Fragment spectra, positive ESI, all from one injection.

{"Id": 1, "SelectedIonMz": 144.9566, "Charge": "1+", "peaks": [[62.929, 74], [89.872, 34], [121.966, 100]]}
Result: Reads as inorganic or metal-containing ion. A better scan would help confirm this. Confidence 0.78. Retention 991 s. Collision energy 50.

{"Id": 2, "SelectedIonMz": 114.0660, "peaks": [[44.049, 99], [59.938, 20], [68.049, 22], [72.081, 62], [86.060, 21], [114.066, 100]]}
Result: No formula scored well. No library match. The spectrum may be mixed. Retention 991 s. Collision energy 50.

{"Id": 3, "SelectedIonMz": 115.1227, "Charge": "1+", "peaks": [[55.054, 26, "C4H7+ loss of C2H8N2"], [70.065, 11, "C4H8N+ loss of C2H7N"], [72.081, 100, "C4H10N+ loss of C2H5N"], [115.124, 14, "precursor"]]}
Result: Likely formula C6H14N2 ([M+H]+, ion C6H15N2+). Confidence 0.74. Retention 992 s. Collision energy 50.
Possible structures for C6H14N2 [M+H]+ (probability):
0.05 2,4,5-trimethylimidazolidine, CC1NC(C)C(C)N1
0.04 2-methyl-1,3-diazepane, CC1NCCCCN1
0.04 N'-ethenylbutane-1,4-diamine, C=CNCCCCN
0.03 2-(aziridin-1-yl)-2-methylpropan-1-amine, CC(C)(CN)N1CC1
0.84 none of these

{"Id": 4, "SelectedIonMz": 132.1016, "peaks": [[44.049, 15, "C2H6N+ loss of C4H8O2"], [69.070, 9, "C5H9+ loss of CH5NO2"], [86.096, 100, "C5H12N+ loss of CH2O2"], [93.891, 8]]}
Result: Likely Leucine, CC(C)CC(N)C(=O)O or a close isomer (C6H13NO2, [M+H]+). Class: Carboxylic acids and derivatives. Confidence 0.82. Retention 992 s. Collision energy 50.
Possible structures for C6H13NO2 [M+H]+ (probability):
0.82 Leucine, CC(C)CC(N)C(=O)O
0.18 none of these

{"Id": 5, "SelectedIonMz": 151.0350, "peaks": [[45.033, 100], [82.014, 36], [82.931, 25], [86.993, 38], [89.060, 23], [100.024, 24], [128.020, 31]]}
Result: No formula scored well. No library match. The spectrum may be mixed. Retention 992 s. Collision energy 50.

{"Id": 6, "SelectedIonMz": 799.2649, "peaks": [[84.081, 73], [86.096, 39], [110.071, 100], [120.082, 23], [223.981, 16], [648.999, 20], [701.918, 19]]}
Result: No formula scored well. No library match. The spectrum may be mixed. Retention 992 s. Collision energy 50.

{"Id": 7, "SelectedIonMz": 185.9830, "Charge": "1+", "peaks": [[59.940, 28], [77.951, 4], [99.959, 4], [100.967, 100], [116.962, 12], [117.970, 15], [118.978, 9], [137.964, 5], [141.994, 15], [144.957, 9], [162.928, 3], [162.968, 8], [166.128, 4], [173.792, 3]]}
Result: Reads as inorganic or metal-containing ion. Confidence 0.80. Retention 993 s. Collision energy 50.

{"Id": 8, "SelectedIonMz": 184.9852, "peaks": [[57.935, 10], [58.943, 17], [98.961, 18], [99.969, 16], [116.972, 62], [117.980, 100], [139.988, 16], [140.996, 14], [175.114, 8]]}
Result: Reads as inorganic or metal-containing ion. Confidence 0.80. Retention 993 s. Collision energy 50.

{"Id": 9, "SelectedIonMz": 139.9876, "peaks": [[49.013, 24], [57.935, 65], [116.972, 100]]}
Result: Reads as inorganic or metal-containing ion. A better scan would help confirm this. Confidence 0.78. Retention 994 s. Collision energy 50.

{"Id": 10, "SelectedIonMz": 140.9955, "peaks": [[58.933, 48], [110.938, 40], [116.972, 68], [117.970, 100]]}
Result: Reads as inorganic or metal-containing ion. A better scan would help confirm this. Confidence 0.78. The spectrum may be mixed. Retention 994 s. Collision energy 50.

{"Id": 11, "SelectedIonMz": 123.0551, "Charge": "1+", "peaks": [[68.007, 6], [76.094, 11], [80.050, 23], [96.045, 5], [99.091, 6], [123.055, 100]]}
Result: Likely formula C6H6N2O ([M+H]+, ion C6H7N2O+). Retention 995 s. Collision energy 50.

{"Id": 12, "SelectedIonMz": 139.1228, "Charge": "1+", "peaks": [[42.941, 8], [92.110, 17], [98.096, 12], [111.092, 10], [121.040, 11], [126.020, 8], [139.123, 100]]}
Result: Ion formula C8H15N2+; adduct and structure open. Retention 995 s. Collision energy 50.

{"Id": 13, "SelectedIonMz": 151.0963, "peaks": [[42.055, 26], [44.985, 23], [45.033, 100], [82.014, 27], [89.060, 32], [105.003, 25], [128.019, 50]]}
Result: Likely formula C6H14O4 ([M+H]+, ion C6H15O4+). Much of the strong signal is not assigned to this ion. The spectrum may be mixed. Retention 995 s. Collision energy 50.

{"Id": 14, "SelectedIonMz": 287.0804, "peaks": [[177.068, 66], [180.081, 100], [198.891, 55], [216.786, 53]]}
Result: Best ion formula, uncertain: C9H21O6P2+. A better scan would help confirm this. Much of the strong signal is not assigned to this ion. Retention 995 s. Collision energy 50.

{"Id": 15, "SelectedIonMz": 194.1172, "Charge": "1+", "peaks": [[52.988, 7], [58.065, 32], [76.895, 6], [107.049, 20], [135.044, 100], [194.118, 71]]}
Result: Mass differences fit C3H9N to 135.044. No formula scored well. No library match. Retention 996 s. Collision energy 50.

{"Id": 16, "SelectedIonMz": 131.1176, "peaks": [[57.070, 21, "C4H9+ loss of C2H6N2O"], [58.073, 19], [131.118, 100, "precursor"]]}
Result: Likely formula C6H14N2O ([M+H]+, ion C6H15N2O+). Confidence 0.73. Retention 996 s. Collision energy 50.

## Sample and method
Instrument: Thermo Orbitrap Exploris 240
This injection: run type: blank
Study: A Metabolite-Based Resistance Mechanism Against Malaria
